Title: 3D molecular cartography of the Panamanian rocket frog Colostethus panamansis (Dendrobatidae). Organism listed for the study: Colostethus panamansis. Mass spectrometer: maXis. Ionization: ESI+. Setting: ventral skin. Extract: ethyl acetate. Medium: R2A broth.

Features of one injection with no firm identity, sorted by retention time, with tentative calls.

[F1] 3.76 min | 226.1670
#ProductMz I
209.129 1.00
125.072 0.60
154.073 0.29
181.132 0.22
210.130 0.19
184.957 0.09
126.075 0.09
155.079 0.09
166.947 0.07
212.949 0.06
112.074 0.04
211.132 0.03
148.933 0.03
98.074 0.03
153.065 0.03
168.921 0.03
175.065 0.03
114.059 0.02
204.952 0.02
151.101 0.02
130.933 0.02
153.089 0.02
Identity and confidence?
No formula scored well. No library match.

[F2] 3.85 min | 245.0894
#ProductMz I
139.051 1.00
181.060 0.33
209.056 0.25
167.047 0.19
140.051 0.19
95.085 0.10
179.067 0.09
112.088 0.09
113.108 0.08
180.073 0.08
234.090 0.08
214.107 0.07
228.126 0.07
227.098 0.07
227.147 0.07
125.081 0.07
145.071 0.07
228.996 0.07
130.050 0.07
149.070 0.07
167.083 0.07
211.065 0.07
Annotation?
No formula scored well. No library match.

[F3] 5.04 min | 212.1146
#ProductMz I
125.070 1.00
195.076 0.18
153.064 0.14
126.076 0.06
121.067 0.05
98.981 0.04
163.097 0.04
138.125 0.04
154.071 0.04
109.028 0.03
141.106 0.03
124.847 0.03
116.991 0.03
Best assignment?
No formula scored well. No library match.

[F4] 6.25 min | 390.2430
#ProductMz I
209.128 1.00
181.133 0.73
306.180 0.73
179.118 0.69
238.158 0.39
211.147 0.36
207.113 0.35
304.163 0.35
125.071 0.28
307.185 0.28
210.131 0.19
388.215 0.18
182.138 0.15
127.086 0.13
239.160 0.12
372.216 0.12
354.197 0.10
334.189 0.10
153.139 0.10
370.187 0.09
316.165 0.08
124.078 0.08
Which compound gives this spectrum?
Low-mass fragments fit 124.078 C7H10NO+. Ranked ion formulas (unconfirmed): C18H36N3O4S+ (86% of fragment height). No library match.

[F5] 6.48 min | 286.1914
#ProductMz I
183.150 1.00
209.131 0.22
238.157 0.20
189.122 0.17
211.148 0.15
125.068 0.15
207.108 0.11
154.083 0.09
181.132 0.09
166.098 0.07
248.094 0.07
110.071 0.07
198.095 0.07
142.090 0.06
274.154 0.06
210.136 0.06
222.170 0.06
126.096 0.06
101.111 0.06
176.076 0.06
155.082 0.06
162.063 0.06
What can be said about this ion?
Ranked ion formulas (unconfirmed): C17H24N3O+ (46% of fragment height). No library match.

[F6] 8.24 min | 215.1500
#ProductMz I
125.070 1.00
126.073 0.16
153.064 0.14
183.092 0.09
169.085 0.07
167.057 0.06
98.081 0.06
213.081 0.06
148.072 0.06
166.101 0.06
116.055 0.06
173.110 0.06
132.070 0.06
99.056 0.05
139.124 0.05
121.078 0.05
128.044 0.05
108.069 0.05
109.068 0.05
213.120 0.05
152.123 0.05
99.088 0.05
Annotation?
Low-mass fragments fit 139.124 C8H15N2+, 99.056 C4H7N2O+. No formula scored well. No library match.

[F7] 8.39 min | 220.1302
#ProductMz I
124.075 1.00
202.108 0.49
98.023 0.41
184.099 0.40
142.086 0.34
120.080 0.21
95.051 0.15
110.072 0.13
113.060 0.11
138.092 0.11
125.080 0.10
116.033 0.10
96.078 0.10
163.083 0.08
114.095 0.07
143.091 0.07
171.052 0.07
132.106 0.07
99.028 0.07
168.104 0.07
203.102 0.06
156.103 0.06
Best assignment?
Low-mass fragments fit 116.033 C4H6NO3+, 95.051 C6H7O+. No formula scored well. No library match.

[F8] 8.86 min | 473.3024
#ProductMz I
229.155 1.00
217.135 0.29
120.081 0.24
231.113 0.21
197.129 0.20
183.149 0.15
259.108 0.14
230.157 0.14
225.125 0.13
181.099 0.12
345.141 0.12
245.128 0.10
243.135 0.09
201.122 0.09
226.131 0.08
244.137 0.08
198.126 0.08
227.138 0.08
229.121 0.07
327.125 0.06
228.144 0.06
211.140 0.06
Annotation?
Ranked ion formulas (unconfirmed): C27H41N2O5+ (88% of fragment height). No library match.

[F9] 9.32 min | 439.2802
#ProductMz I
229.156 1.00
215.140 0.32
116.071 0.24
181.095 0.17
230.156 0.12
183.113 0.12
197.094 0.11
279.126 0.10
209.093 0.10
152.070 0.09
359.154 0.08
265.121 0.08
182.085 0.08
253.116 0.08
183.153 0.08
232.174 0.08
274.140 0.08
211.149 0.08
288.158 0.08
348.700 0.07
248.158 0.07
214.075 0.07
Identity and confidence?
Low-mass fragments fit 116.071 C5H10NO2+. Ranked ion formulas (unconfirmed): C23H39N2O6+ (84% of fragment height). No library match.

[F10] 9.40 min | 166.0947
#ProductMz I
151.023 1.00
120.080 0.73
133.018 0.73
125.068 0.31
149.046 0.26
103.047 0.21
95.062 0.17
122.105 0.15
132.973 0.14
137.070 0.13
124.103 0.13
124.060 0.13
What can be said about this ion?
Losses from the precursor: CO2 to 122.105. No formula scored well. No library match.

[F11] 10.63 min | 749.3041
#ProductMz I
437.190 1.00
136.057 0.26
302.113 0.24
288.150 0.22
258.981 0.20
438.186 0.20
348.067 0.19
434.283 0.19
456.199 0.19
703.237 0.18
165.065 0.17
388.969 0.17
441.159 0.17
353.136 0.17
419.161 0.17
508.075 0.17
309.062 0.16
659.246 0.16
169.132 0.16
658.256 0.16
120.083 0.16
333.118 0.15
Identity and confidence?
Ranked ion formulas (unconfirmed): C39H49N4O7S2+ (100% of fragment height). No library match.

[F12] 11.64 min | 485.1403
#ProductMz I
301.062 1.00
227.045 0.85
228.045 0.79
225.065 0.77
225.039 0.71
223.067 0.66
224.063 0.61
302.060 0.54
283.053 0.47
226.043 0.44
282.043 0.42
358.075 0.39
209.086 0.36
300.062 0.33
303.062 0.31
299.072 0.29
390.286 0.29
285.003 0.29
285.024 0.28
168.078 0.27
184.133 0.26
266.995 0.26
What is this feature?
Ranked ion formulas (unconfirmed): C20H25N2O12+ (92% of fragment height). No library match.

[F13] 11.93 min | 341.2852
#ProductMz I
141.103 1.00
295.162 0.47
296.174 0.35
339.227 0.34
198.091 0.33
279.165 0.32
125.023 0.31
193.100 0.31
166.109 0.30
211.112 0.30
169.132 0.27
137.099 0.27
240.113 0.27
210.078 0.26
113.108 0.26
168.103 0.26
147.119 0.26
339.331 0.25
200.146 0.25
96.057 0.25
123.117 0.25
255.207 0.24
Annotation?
Low-mass fragments fit 123.117 C9H15+, 113.108 C6H13N2+. No formula scored well. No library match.

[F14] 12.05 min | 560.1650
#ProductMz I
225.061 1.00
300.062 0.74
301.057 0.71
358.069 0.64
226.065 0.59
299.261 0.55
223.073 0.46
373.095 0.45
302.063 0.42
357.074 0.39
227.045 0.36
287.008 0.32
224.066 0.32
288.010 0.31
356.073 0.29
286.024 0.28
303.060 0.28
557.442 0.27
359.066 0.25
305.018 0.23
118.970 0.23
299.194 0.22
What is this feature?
Ranked ion formulas (unconfirmed): C20H36NO13P2+ (96% of fragment height). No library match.

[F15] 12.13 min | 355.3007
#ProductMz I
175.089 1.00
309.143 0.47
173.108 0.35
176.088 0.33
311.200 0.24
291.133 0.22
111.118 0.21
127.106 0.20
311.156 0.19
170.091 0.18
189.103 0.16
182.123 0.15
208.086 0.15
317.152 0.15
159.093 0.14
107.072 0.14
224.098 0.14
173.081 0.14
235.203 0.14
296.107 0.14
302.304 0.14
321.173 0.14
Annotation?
Low-mass fragments fit 111.118 C8H15+. No formula scored well. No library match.

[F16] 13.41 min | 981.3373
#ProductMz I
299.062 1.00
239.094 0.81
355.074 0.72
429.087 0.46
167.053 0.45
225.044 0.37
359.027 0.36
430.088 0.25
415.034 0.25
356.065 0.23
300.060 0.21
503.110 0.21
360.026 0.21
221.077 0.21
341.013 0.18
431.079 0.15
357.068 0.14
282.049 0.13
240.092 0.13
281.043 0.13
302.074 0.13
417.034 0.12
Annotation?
Reads as siloxane background ion. (p = 0.95)

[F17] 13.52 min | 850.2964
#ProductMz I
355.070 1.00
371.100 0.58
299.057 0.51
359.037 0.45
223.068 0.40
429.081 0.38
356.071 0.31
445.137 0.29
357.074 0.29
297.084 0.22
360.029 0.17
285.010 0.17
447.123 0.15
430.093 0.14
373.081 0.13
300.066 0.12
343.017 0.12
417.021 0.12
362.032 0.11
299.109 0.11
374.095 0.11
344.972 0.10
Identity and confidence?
Reads as siloxane background ion. A better scan would help confirm this. (p = 0.93)

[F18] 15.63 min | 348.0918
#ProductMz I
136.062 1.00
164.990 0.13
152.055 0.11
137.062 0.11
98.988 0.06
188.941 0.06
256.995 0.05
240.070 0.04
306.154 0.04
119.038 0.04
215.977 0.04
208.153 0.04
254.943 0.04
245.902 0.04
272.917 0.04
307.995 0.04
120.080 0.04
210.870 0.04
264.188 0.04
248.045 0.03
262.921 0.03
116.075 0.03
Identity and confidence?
Ranked ion formulas (unconfirmed): C17H18NO5S+ (62% of fragment height). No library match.

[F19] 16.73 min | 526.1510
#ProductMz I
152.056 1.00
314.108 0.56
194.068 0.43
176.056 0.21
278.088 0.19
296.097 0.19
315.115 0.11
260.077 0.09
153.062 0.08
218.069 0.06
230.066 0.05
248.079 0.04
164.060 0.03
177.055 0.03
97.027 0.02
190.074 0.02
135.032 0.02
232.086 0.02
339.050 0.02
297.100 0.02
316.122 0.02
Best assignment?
Ranked ion formulas (unconfirmed): C18H28N3O15+ (100% of fragment height). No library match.

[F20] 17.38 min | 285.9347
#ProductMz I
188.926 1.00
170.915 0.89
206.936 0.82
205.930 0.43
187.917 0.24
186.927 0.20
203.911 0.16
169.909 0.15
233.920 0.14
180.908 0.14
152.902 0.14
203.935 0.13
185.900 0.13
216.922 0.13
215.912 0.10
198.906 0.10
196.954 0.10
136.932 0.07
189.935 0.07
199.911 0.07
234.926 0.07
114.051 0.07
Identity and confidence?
Reads as inorganic or metal-containing ion. (p = 0.80)

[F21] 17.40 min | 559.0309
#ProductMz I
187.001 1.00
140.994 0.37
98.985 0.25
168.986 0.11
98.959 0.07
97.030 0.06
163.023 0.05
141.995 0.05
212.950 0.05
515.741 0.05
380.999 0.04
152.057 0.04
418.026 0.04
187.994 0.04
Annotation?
Ranked ion formulas (unconfirmed): C14H22N2NaO16P2+ (95% of fragment height). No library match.

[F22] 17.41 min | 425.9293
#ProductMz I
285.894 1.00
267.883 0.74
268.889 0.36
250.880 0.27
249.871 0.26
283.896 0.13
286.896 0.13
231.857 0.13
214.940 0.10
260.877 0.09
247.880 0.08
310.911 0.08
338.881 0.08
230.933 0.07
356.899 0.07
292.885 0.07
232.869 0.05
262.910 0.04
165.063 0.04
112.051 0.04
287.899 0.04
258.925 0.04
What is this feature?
Reads as inorganic or metal-containing ion. (p = 0.80)
